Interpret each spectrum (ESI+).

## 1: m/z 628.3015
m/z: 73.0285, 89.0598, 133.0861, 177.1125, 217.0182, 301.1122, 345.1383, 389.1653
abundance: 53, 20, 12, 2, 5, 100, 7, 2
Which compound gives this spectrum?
Formula candidates: C30H46NO13+ (100% of fragment height). Small ions: 89.0598 C4H9O2+, 73.0285 C3H5O2+. Possible markers: 89.0598 (polyethylene glycol unit). Observed at 1221 s.

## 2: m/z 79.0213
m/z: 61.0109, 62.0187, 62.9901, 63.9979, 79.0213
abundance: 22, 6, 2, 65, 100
annotation: C2H5S+ (H2O lost), -, -, -, precursor
Best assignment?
Dimethyl sulfoxide, C[S+](C)[O-]; C2H6OS, [M+H]+. No standard was run. Observed at 1222 s.
Possible structures for C2H6OS [M+H]+ (probability): 0.90 Dimethyl sulfoxide, C[S+](C)[O-] | 0.10 not listed

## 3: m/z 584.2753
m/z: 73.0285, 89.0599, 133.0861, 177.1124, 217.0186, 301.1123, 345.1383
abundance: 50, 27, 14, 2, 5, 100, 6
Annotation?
Small ions: 89.0599 C4H9O2+, 73.0285 C3H5O2+. Possible markers: 89.0599 (polyethylene glycol unit). Observed at 1222 s.

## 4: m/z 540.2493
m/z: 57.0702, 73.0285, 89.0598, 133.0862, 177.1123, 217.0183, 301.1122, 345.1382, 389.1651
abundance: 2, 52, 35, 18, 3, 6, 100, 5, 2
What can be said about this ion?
Small ions: 89.0598 C4H9O2+, 73.0285 C3H5O2+. Possible markers: 89.0598 (polyethylene glycol unit). Observed at 1224 s.

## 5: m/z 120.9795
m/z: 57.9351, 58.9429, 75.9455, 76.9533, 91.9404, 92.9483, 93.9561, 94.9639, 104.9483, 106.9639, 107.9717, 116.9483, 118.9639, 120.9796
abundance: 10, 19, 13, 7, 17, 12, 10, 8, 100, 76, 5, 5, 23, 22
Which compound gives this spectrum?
Reads as inorganic or metal-containing ion. Observed at 1225 s.

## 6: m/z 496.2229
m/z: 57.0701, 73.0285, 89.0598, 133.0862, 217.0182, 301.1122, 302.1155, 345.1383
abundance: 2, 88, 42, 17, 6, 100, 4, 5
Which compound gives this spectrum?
Small ions: 89.0598 C4H9O2+, 73.0285 C3H5O2+. Possible markers: 89.0598 (polyethylene glycol unit). Observed at 1225 s.

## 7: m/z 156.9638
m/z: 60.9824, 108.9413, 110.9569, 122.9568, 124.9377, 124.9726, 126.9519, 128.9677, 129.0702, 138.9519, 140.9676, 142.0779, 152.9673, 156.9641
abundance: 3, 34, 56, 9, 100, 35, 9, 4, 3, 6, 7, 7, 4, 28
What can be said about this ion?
Reads as inorganic or metal-containing ion. Observed at 1226 s.

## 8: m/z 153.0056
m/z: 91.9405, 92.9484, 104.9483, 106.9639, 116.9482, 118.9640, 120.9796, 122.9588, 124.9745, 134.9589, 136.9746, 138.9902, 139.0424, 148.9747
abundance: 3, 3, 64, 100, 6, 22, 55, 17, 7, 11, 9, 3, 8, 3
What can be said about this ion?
Reads as inorganic or metal-containing ion. Observed at 1227 s.

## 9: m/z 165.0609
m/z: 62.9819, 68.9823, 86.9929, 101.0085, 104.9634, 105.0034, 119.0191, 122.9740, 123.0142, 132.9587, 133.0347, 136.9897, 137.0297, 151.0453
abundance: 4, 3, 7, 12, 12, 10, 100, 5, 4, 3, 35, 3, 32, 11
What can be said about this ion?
Reads as magnesium adduct ion (MgC4H13O5+). Observed at 1228 s.

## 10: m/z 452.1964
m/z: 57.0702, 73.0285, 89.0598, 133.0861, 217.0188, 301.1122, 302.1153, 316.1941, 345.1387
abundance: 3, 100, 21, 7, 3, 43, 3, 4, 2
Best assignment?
Formula candidates: C19H36NO7P2+ (87% of fragment height). Small ions: 89.0598 C4H9O2+, 73.0285 C3H5O2+. Possible markers: 89.0598 (polyethylene glycol unit). Observed at 1230 s.

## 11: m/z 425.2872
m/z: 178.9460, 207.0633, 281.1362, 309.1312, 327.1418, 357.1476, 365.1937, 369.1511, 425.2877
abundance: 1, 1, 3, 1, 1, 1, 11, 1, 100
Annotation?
Ion formula probably C22H42NaO6+. This ion alone may not settle the call. Observed at 1231 s.

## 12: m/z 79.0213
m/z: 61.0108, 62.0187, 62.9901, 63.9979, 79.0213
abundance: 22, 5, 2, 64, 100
annotation: C2H5S+ (H2O lost), -, -, -, precursor
Annotation?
Dimethyl sulfoxide, C[S+](C)[O-]; C2H6OS, [M+H]+. No standard was run. Observed at 1232 s.
Possible structures for C2H6OS [M+H]+ (probability): 0.90 Dimethyl sulfoxide, C[S+](C)[O-] | 0.10 not listed

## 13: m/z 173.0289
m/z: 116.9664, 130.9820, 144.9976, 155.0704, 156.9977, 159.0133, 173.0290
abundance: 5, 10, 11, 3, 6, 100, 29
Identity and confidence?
Precursor loses C2H4 to 144.9976, C3H6 to 130.9820. Observed at 1233 s.

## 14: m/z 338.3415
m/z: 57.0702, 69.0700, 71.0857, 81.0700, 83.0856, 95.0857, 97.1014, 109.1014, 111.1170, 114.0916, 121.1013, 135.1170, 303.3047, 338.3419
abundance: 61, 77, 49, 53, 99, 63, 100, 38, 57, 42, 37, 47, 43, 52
annotation: C4H9+, C5H9+, C5H11+, C6H9+, C6H11+, C7H11+, C7H13+, C8H13+, C8H15+, C6H12NO+, C9H13+, C10H15+, C22H39+ (H2O + NH3 lost), precursor
What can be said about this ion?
C22H44NO+; most likely C22H43NO as [M+H]+. No structure assigned. Likely class: Fatty Acyls. Observed at 1234 s.

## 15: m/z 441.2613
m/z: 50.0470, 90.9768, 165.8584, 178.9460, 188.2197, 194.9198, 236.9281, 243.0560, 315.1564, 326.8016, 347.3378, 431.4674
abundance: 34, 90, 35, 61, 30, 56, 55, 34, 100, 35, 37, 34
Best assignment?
Ion formula probably C22H42KO6+. This ion alone may not settle the call. Observed at 1234 s.

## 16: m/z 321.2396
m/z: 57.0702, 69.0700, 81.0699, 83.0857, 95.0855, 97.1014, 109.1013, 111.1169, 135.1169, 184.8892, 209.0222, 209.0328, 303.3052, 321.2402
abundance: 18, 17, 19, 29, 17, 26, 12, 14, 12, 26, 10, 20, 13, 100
annotation: C4H9+, C5H9+, C6H9+, C6H11+, C7H11+, C7H13+, C8H13+, C8H15+, C10H15+, -, -, -, -, precursor
What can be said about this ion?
Ion formula probably C18H34NaO3+. This ion alone may not settle the call. Observed at 1234 s.

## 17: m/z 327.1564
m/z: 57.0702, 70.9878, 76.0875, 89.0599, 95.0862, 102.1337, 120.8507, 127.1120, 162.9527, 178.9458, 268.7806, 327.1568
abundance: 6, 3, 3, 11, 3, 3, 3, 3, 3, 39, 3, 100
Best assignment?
Ion formula probably C18H24NaO4+. This scan alone may not settle the call. Observed at 1235 s.

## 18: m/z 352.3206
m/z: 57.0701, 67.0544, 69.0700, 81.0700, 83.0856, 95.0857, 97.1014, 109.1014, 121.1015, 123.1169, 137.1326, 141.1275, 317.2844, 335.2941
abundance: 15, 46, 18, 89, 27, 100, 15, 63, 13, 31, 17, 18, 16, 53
annotation: C4H9+, C5H7+, C5H9+, C6H9+, C6H11+, C7H11+, C7H13+, C8H13+, C9H13+, C9H15+, C10H17+, C9H17O+, C22H37O+ (H2O + NH3 lost), C22H39O2+ (NH3 lost)
Identity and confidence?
Tentatively the lipid FA 22:3 (C22H38O2, [M+NH4]+). Observed at 1235 s.

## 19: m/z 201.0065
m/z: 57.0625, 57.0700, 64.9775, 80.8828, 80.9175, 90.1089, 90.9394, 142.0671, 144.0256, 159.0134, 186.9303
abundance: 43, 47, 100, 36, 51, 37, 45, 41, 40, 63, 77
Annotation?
Reads as inorganic or metal-containing ion. This scan alone may not settle the call. Observed at 1237 s.

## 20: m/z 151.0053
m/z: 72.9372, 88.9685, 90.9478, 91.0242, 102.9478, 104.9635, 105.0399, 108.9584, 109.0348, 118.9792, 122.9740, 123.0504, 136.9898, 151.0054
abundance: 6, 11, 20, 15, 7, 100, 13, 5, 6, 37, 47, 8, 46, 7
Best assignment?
Reads as iron adduct ion (FeC3H11O3+). Observed at 1237 s.

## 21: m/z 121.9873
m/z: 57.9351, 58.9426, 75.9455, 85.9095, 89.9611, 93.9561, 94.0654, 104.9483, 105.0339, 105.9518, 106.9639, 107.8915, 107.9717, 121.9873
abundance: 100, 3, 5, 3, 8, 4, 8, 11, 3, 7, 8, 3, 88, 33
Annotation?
Reads as inorganic or metal-containing ion. Observed at 1238 s.

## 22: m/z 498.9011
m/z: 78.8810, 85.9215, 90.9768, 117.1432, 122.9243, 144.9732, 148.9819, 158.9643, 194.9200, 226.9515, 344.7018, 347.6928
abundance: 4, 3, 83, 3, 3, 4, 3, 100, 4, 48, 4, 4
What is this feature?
Reads as salt cluster ion (C7H3O10F6Na6+). Observed at 1239 s.

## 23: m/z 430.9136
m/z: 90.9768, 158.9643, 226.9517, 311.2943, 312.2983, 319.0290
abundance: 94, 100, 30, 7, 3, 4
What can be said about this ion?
Reads as inorganic or metal-containing ion. Observed at 1240 s.

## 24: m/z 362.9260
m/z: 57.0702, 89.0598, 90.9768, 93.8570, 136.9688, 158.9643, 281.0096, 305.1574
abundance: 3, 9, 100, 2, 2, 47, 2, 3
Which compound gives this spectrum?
Reads as salt cluster ion (C5H5O10Na6+). Observed at 1241 s.

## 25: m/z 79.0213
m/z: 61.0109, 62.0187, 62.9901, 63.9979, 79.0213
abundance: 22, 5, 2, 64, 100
annotation: C2H5S+ (H2O lost), -, -, -, precursor
Annotation?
Dimethyl sulfoxide, C[S+](C)[O-]; C2H6OS, [M+H]+. No standard was run. Observed at 1243 s.
Possible structures for C2H6OS [M+H]+ (probability): 0.90 Dimethyl sulfoxide, C[S+](C)[O-] | 0.10 not listed

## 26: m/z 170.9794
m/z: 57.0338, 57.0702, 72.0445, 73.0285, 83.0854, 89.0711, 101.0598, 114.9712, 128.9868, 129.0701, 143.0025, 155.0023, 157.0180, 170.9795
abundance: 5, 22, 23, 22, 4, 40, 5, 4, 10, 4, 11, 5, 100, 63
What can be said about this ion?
No confident match or formula. Observed at 1244 s.

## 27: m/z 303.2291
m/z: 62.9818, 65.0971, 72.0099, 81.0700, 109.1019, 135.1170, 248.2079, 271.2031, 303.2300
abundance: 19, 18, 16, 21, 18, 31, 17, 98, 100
annotation: -, -, -, C6H9+, C8H13+, C10H15+, -, C17H28NaO+ (CH4O lost), precursor
What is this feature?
Ion formula probably C18H32NaO2+. This scan alone may not settle the call. Observed at 1248 s.

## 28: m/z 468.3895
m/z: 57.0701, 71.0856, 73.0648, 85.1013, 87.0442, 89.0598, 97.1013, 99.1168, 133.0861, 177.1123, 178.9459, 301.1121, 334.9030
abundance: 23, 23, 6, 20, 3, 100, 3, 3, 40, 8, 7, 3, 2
annotation: C4H9+, C5H11+, C4H9O+, C6H13+, -, -, -, -, -, -, -, -, -
Which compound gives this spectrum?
Tentatively Hexaethylene glycol monododecyl ether, CCCCCCCCCCCCOCCOCCOCCOCCOCCOCCO or a related isomer (C24H50O7, [M+NH4]+). Likely class: Organooxygen compounds. Observed at 1248 s.
Possible structures for C24H50O7 [M+NH4]+ (probability): 0.55 Hexaethylene glycol monododecyl ether, CCCCCCCCCCCCOCCOCCOCCOCCOCCOCCO | 0.45 not listed

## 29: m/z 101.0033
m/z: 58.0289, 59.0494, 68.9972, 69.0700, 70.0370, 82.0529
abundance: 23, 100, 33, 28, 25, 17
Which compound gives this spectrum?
Ion formula probably C2H6NaOS+. This ion alone may not settle the call. Observed at 1248 s.

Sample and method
Instrument: Q Exactive HF
Run details: method: LC-HRMS Q Exactive HF, positive mode; setting: river, Luxembourg monitoring; extract: solid-phase extraction (HLB disk), acetonitrile/water 10:90; material: river surface water
Dataset: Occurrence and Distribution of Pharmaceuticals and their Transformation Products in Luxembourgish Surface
